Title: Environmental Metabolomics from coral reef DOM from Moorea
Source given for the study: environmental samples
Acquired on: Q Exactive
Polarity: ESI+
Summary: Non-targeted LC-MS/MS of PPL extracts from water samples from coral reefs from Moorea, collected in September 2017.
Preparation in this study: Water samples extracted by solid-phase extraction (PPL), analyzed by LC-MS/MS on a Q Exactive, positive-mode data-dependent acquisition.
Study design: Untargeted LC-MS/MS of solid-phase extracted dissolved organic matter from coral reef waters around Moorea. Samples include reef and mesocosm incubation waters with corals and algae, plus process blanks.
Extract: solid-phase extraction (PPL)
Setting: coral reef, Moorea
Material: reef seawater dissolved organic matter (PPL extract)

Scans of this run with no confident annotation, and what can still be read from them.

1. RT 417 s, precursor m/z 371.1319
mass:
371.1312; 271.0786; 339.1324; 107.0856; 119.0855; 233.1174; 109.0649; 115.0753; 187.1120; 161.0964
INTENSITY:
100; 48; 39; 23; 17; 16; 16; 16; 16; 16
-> By mass alone: 119.0855 C9H11+, 115.0753 C6H11O2+, 109.0649 C7H9O+, 107.0856 C8H11+. No formula scored well. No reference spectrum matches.

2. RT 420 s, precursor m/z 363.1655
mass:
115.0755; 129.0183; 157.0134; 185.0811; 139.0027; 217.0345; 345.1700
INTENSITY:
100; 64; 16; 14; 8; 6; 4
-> By mass alone: 157.0134 C6H5O5+, 129.0183 C5H5O4+, 115.0755 C6H11O2+. No formula scored well. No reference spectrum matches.

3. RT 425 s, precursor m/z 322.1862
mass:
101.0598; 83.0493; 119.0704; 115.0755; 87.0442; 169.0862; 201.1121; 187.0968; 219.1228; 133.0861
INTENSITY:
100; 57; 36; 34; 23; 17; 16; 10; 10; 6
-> By mass alone: 133.0861 C6H13O3+, 119.0704 C5H11O3+, 115.0755 C6H11O2+, 101.0598 C5H9O2+, 87.0442 C4H7O2+, 83.0493 C5H7O+. No formula scored well. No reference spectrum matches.

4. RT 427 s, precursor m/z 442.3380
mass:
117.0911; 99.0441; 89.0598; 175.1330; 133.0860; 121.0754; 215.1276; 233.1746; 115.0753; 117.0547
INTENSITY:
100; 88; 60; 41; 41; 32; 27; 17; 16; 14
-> By mass alone: 133.0860 C6H13O3+, 117.0911 C6H13O2+, 117.0547 C5H9O3+, 115.0753 C6H11O2+, 99.0441 C5H7O2+, 89.0598 C4H9O2+. No formula scored well. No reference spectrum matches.

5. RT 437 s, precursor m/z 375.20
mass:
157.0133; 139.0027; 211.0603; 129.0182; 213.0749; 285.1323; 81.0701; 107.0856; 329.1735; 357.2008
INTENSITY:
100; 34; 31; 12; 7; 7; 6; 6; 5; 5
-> By mass alone: 157.0133 C6H5O5+, 129.0182 C5H5O4+, 107.0856 C8H11+, 81.0701 C6H9+. No formula scored well. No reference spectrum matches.

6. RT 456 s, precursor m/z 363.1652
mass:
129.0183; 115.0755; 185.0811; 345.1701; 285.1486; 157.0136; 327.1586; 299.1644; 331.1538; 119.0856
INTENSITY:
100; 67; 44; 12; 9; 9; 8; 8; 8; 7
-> By mass alone: 157.0136 C6H5O5+, 129.0183 C5H5O4+, 119.0856 C9H11+, 115.0755 C6H11O2+. No formula scored well. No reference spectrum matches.

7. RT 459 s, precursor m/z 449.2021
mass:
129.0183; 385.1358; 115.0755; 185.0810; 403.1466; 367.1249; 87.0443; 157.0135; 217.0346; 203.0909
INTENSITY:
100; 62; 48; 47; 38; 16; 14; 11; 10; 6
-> By mass alone: 157.0135 C6H5O5+, 129.0183 C5H5O4+, 115.0755 C6H11O2+, 87.0443 C4H7O2+. No formula scored well. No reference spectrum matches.

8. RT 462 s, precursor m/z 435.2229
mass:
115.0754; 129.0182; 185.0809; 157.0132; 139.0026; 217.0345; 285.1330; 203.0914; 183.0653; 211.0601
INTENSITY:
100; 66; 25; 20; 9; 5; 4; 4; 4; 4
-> By mass alone: 157.0132 C6H5O5+, 129.0182 C5H5O4+, 115.0754 C6H11O2+. No formula scored well. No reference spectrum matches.

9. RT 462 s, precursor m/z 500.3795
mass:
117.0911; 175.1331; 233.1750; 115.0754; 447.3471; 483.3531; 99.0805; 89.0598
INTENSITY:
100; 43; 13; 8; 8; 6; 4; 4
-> By mass alone: 117.0911 C6H13O2+, 115.0754 C6H11O2+. No formula scored well. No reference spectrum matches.

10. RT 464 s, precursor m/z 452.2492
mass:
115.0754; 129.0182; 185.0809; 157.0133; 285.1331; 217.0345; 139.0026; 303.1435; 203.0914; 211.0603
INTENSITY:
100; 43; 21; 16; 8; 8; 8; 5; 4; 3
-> By mass alone: 157.0133 C6H5O5+, 129.0182 C5H5O4+, 115.0754 C6H11O2+. No formula scored well. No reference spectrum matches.

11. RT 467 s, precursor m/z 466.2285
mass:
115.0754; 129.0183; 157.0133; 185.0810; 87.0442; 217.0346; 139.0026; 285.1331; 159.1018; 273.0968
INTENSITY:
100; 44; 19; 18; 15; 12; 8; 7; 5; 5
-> By mass alone: 157.0133 C6H5O5+, 129.0183 C5H5O4+, 115.0754 C6H11O2+, 87.0442 C4H7O2+. No formula scored well. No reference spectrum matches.

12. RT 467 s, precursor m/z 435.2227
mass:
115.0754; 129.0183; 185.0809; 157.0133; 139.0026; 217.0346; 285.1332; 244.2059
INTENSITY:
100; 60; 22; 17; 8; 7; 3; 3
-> By mass alone: 157.0133 C6H5O5+, 129.0183 C5H5O4+, 115.0754 C6H11O2+. No formula scored well. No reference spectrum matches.

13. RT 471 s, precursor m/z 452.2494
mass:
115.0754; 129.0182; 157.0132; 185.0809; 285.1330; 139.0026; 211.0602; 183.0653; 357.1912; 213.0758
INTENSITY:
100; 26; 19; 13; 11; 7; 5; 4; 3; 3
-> By mass alone: 157.0132 C6H5O5+, 129.0182 C5H5O4+, 115.0754 C6H11O2+. No formula scored well. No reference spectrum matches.

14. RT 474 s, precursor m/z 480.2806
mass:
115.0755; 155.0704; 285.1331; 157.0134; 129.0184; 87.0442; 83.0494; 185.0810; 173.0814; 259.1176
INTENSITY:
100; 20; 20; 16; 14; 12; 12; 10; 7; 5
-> By mass alone: 157.0134 C6H5O5+, 155.0704 C8H11O3+, 129.0184 C5H5O4+, 115.0755 C6H11O2+, 87.0442 C4H7O2+, 83.0494 C5H7O+. No formula scored well. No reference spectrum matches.

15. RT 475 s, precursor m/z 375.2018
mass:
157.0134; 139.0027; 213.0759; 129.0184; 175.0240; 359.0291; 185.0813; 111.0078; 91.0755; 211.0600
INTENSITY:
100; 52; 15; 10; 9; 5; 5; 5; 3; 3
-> By mass alone: 157.0134 C6H5O5+, 129.0184 C5H5O4+. No formula scored well. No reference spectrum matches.

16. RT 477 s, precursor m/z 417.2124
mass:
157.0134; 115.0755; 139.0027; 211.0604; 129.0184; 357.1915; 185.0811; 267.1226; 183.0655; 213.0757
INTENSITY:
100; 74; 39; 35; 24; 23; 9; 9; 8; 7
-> By mass alone: 157.0134 C6H5O5+, 129.0184 C5H5O4+, 115.0755 C6H11O2+. No formula scored well. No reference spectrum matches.

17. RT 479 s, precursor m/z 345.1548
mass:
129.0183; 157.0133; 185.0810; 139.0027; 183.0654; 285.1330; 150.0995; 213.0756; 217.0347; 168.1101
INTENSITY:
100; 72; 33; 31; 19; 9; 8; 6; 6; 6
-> By mass alone: 157.0133 C6H5O5+, 129.0183 C5H5O4+. No formula scored well. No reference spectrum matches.

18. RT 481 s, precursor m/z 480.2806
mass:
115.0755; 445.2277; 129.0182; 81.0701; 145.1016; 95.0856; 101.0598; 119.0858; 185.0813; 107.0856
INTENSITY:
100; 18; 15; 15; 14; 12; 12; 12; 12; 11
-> By mass alone: 145.1016 C11H13+, 129.0182 C5H5O4+, 119.0858 C9H11+, 115.0755 C6H11O2+, 107.0856 C8H11+, 101.0598 C5H9O2+, 95.0856 C7H11+, 81.0701 C6H9+. No formula scored well. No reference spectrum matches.

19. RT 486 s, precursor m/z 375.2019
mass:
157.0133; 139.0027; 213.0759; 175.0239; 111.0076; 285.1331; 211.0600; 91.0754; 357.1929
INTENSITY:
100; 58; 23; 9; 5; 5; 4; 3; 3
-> By mass alone: 157.0133 C6H5O5+, 111.0076 C5H3O3+. No formula scored well. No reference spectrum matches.

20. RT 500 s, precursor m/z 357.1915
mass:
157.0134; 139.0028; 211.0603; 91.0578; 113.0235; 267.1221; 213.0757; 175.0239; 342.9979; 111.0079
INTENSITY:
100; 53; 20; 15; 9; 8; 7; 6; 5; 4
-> By mass alone: 157.0134 C6H5O5+, 113.0235 C5H5O3+. No formula scored well. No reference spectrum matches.

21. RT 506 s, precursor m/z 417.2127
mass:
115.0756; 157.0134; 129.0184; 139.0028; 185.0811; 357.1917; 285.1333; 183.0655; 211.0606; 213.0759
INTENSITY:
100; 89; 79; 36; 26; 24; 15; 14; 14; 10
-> By mass alone: 157.0134 C6H5O5+, 129.0184 C5H5O4+, 115.0756 C6H11O2+. No formula scored well. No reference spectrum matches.

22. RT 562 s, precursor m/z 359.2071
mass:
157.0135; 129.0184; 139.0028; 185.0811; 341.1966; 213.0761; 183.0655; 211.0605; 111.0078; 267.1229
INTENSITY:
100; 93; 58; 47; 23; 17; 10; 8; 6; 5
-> By mass alone: 157.0135 C6H5O5+, 129.0184 C5H5O4+, 111.0078 C5H3O3+. No formula scored well. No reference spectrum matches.

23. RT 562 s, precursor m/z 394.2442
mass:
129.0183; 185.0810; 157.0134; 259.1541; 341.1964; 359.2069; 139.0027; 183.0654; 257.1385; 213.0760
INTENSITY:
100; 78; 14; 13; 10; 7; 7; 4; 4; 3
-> By mass alone: 157.0134 C6H5O5+, 129.0183 C5H5O4+. No formula scored well. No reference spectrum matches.

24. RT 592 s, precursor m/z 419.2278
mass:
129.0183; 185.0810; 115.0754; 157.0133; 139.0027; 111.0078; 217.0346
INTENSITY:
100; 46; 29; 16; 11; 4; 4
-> By mass alone: 157.0133 C6H5O5+, 129.0183 C5H5O4+, 115.0754 C6H11O2+. No formula scored well. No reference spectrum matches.

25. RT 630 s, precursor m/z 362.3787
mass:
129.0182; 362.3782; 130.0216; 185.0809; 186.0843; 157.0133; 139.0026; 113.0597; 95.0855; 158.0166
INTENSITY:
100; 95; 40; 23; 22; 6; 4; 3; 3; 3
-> By mass alone: 157.0133 C6H5O5+, 129.0182 C5H5O4+. No formula scored well. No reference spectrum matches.

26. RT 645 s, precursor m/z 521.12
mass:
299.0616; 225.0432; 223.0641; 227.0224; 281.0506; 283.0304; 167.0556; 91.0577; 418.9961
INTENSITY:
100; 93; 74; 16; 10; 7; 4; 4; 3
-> Likely siloxane background ion.

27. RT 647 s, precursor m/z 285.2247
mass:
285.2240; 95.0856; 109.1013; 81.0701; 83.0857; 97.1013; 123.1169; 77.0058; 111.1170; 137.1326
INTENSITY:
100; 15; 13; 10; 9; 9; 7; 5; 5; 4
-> By mass alone: 137.1326 C10H17+, 123.1169 C9H15+, 111.1170 C8H15+, 109.1013 C8H13+, 97.1013 C7H13+, 95.0856 C7H11+, 83.0857 C6H11+, 81.0701 C6H9+. No formula scored well. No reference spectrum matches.

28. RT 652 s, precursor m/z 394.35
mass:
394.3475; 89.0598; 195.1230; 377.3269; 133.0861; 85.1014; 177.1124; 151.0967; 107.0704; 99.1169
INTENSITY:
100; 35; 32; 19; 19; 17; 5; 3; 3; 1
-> By mass alone: 151.0967 C6H15O4+, 133.0861 C6H13O3+, 107.0704 C4H11O3+, 89.0598 C4H9O2+, 85.1014 C6H13+. No formula scored well. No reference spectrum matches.

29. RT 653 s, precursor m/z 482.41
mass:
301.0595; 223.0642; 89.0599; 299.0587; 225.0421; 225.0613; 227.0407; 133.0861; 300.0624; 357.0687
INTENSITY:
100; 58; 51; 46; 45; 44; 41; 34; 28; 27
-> By mass alone: 133.0861 C6H13O3+, 89.0599 C4H9O2+. No formula scored well. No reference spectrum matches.

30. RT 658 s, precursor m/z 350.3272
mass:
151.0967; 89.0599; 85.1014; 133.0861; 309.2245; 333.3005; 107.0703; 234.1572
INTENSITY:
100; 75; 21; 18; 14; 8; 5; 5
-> By mass alone: 151.0967 C6H15O4+, 133.0861 C6H13O3+, 107.0703 C4H11O3+, 89.0599 C4H9O2+, 85.1014 C6H13+. No formula scored well. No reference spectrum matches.
